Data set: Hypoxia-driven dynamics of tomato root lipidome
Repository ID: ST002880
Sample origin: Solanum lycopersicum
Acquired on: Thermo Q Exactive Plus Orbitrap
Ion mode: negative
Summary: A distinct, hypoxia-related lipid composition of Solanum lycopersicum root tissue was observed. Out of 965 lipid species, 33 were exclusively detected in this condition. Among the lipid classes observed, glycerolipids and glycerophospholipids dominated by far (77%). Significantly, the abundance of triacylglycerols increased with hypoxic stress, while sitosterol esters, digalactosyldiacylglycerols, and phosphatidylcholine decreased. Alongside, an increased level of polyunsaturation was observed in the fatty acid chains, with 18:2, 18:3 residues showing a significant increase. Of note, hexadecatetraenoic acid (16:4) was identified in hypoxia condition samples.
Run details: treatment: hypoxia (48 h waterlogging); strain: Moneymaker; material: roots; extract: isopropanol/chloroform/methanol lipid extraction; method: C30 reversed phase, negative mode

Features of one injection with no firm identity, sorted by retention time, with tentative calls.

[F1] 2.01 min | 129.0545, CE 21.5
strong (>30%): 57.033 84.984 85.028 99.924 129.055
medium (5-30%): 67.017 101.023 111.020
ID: Formula: undetermined. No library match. The spectrum may be mixed.

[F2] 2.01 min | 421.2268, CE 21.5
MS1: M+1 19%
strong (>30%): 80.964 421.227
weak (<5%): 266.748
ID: The ion is C20H37O7S-. A better scan would help confirm this.

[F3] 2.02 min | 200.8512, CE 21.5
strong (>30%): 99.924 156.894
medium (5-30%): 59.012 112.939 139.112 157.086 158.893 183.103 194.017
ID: Likely inorganic or metal-containing ion. (p = 0.80) The spectrum may be mixed.
